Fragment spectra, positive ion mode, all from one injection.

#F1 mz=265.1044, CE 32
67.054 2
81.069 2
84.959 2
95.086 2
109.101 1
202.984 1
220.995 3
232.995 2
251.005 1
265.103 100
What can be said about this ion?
Small ions: 109.101 C8H13+, 95.086 C7H11+, 81.069 C6H9+, 67.054 C5H7+. Formula: undetermined. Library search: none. tR 11.3 min.

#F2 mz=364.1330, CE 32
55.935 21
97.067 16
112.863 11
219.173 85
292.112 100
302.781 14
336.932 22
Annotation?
Ranked ion formulas (unconfirmed): C17H22N3O4S+ 0.22. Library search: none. tR 11.3 min.

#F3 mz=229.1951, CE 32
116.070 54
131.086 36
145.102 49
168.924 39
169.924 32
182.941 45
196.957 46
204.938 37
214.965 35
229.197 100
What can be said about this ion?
Small ions: 145.102 C11H13+, 131.086 C10H11+. Formula: undetermined. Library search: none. tR 11.3 min.

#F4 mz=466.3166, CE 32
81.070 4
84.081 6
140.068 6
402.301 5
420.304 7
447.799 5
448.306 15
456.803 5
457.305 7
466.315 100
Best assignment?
Best ion formula, uncertain: C26H44NO6+. Confidence 0.58. tR 11.4 min.
Peaks:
466.315 = precursor
448.306 = C26H42NO5+ (loss of H2O)
402.301 = C25H40NO3+ (loss of CH2O2 + H2O)
84.081 = C5H10N+
81.070 = C6H9+

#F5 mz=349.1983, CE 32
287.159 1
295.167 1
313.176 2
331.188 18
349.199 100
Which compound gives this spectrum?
Best ion formula, uncertain: C18H30NaO5+. A better scan would help confirm this. Confidence 0.88. tR 11.4 min.
Peaks:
349.199 = precursor
331.188 = C18H28NaO4+ (loss of H2O)

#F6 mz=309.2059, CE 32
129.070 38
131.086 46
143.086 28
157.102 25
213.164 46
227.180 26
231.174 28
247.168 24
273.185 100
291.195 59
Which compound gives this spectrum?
Likely 2,3-dinor-15-F2t-IsoP, CCCCCC(O)C=CC1C(O)CC(O)C1CC=CCC(=O)O or a close isomer (C18H30O5, [M+H-H2O]+). Confidence 0.82. tR 11.4 min.
Chance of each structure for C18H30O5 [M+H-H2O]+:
2,3-dinor-15-F2t-IsoP, CCCCCC(O)C=CC1C(O)CC(O)C1CC=CCC(=O)O, p=0.47
none of these, p=0.53
Peaks:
291.195 = C18H27O3+ (loss of H2O)
273.185 = C18H25O2+ (loss of 2 H2O)
231.174 = C16H23O+ (loss of C2H6O3)
227.180 = C17H23+ (loss of CH6O4)
213.164 = C16H21+ (loss of C2H8O4)
157.102 = C12H13+
143.086 = C11H11+
131.086 = C10H11+
129.070 = C10H9+

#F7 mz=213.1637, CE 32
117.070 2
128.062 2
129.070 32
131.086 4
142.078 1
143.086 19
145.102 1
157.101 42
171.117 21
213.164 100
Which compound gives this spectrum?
The ion is C16H21+. A better scan would help confirm this. Confidence 0.98. tR 11.4 min.
Peaks:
213.164 = precursor
171.117 = C13H15+ (loss of C3H6)
157.101 = C12H13+ (loss of C4H8)
143.086 = C11H11+ (loss of C5H10)
131.086 = C10H11+ (loss of C6H10)
129.070 = C10H9+ (loss of C6H12)
117.070 = C9H9+ (loss of C7H12)

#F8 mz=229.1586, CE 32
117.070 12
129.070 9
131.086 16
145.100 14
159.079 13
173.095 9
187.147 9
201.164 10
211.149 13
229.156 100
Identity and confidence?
Losses from the precursor: H2O to 211.149, CO to 201.164. Small ions: 131.086 C10H11+, 129.070 C10H9+, 117.070 C9H9+. Formula: undetermined. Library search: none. tR 11.4 min.

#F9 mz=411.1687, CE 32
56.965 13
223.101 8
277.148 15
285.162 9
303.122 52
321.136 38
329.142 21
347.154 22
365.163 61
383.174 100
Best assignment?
Losses from the precursor: CO to 383.174, CH2O2 to 365.163, CH2O2 + H2O to 347.154. Formula: undetermined. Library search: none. tR 11.4 min.

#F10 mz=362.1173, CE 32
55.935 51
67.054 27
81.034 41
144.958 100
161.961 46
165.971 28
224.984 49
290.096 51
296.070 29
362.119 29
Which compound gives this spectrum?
Likely iron adduct ion: FeC18H26O4+. Confidence 0.86. tR 11.4 min.

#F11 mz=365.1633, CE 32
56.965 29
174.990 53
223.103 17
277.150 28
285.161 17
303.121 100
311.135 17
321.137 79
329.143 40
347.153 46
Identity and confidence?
Losses from the precursor: H2O to 347.153, 2 H2O to 329.143. Formula: undetermined. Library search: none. The spectrum may be mixed. tR 11.4 min.

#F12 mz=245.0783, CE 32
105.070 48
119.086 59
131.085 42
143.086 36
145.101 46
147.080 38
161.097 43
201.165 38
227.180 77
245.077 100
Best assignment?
Best ion formula, uncertain: C12H14NaO4+. Confidence 0.59. tR 11.4 min.
Peaks:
245.077 = precursor
161.097 = C11H13O+ (loss of CHNaO3)
147.080 = C10H11O+ (loss of C2H3NaO3)
143.086 = C11H11+
131.085 = C10H11+
119.086 = C9H11+
105.070 = C8H9+

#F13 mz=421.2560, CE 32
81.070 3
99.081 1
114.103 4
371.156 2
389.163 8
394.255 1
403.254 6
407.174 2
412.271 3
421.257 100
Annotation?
Small ions: 114.103 C5H12N3+, 99.081 C6H11O+, 81.070 C6H9+. Formula: undetermined. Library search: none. tR 11.4 min.

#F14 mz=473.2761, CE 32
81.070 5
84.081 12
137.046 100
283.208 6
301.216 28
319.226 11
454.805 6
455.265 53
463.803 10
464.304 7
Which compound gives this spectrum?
Losses from the precursor: H2O to 455.265. Ranked ion formulas (unconfirmed): C25H37N4O5+ 0.61. Top candidate: [M+H]+ of C25H36N4O5. Assuming C25H37N4O5+: main product ions: 455.265 C25H35N4O4+, 319.226 C20H31O3+, 301.216 C20H29O2+, 137.046 C5H5N4O+, 84.081 C5H10N+, 81.070 C6H9+. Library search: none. tR 11.4 min.

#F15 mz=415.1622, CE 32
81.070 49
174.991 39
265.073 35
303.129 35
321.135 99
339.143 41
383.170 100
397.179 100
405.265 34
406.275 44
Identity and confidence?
Small ions: 81.070 C6H9+. Formula: undetermined. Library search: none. tR 11.4 min.

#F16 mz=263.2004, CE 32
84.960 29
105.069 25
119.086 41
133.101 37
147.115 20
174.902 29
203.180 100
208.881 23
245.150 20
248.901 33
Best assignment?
The ion is C17H27O2+. A better scan would help confirm this. Confidence 0.98. tR 11.4 min.
Peaks:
203.180 = C15H23+ (loss of C2H4O2)
133.101 = C10H13+
119.086 = C9H11+
105.069 = C8H9+

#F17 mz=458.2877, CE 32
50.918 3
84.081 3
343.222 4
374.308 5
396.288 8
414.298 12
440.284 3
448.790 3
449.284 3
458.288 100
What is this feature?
C25H41NNaO5+; most likely C25H41NO5 as [M+Na]+. No structure assigned. Confidence 0.77. tR 11.4 min.
Peaks:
458.288 = precursor
414.298 = C24H41NNaO3+ (loss of CO2)
396.288 = C24H39NNaO2+ (loss of CH2O3)
84.081 = C5H10N+

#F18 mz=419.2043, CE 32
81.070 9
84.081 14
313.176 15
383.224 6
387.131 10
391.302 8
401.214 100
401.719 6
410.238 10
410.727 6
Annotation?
Small ions: 84.081 C5H10N+, 81.070 C6H9+. Formula: undetermined. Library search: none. tR 11.4 min.

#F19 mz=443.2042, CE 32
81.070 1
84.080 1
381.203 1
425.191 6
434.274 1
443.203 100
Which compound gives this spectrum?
The ion is C23H32NaO7+. A better scan would help confirm this. tR 11.5 min.

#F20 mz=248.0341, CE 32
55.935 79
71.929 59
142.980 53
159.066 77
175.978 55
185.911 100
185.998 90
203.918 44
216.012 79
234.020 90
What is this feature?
Likely inorganic or metal-containing ion. Confidence 0.80. tR 11.5 min.

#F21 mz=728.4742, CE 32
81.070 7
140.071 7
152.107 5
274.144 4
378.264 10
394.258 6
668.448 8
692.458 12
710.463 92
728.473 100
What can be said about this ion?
Losses from the precursor: H2O to 710.463. Small ions: 152.107 C9H14NO+, 140.071 C7H10NO2+, 81.070 C6H9+. Formula: undetermined. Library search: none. tR 11.5 min.

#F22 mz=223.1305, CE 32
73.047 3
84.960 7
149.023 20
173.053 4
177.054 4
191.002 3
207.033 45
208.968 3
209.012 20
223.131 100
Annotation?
Likely siloxane background ion. Confidence 0.95. The spectrum may be mixed. tR 11.5 min.

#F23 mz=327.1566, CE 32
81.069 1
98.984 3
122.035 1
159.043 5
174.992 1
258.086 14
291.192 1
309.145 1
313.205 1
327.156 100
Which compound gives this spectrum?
Best ion formula, uncertain: C18H24NaO4+. Confidence 0.70. tR 11.5 min.
Peaks:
327.156 = precursor
258.086 = C13H15NaO4+•
159.043 = C8H8NaO2+
81.069 = C6H9+

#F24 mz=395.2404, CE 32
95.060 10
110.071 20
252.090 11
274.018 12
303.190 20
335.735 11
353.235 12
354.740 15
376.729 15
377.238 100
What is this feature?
Best ion formula, uncertain: C20H36NaO6+. A better scan would help confirm this. tR 11.5 min.

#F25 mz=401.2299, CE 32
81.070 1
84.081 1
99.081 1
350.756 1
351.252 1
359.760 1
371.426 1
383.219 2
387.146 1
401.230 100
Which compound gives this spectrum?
Losses from the precursor: H2O to 383.219. Small ions: 99.081 C6H11O+, 84.081 C5H10N+, 81.070 C6H9+. Possible markers: 84.081 (lysine or pipecolate immonium). Formula: undetermined. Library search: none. tR 11.5 min.

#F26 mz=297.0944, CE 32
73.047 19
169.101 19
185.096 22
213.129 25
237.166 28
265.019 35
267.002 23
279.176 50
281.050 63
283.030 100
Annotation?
Best ion formula, uncertain: C12H18NaO7+. This spectrum alone may not be enough to confirm it. The spectrum may be mixed. tR 11.5 min.

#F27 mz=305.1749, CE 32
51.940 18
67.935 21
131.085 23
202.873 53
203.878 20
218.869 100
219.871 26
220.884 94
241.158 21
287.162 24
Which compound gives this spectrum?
Best ion formula, uncertain: C18H25O4+. Some main peaks are unassigned, so the spectrum may be mixed. tR 11.5 min.

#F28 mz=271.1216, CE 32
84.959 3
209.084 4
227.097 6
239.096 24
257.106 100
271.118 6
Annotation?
Likely metal adduct ion. Confidence 0.72. tR 11.5 min.

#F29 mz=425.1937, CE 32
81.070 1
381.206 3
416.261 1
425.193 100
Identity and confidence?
Best ion formula, uncertain: C23H30NaO6+. A better scan would help confirm this. tR 11.5 min.

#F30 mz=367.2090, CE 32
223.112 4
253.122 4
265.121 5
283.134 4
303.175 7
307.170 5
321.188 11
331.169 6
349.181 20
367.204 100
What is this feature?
Formula: undetermined. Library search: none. tR 11.5 min.

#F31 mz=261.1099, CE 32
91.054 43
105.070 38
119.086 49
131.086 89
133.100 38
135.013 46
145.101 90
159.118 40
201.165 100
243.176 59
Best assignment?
Small ions: 145.101 C11H13+, 131.086 C10H11+, 119.086 C9H11+, 105.070 C8H9+, 91.054 C7H7+. Possible markers: 91.054 (benzyl or tropylium). Formula: undetermined. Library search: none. The spectrum may be mixed. tR 11.5 min.

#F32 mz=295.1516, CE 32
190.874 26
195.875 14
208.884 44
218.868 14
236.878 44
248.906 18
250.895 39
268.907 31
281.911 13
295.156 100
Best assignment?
Likely inorganic or metal-containing ion. Confidence 0.80. The spectrum may be mixed. tR 11.5 min.

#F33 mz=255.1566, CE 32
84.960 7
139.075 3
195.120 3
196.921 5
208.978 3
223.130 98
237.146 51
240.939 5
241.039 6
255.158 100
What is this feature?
Losses from the precursor: H2O to 237.146, CH4O to 223.130. Ranked ion formulas (unconfirmed): C12H24NaO4+ 0.13. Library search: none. tR 11.5 min.

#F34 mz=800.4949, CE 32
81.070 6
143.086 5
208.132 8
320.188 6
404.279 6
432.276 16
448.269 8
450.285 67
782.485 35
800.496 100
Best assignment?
Losses from the precursor: H2O to 782.485. Small ions: 143.086 C11H11+, 81.070 C6H9+. Formula: undetermined. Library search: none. tR 11.5 min.

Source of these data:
Species: Homo sapiens
Mass spectrometer: Thermo Q Exactive HF-X Orbitrap
Sample metadata: material: seminal plasma; clinical group: low semen quality; birth outcome: Not-live birth; seminal quality: LSQ; chromatography: Reversed phase; Acquity UPLC HSS T3 C18 (100 x 2.1mm, 1.8um)
Title: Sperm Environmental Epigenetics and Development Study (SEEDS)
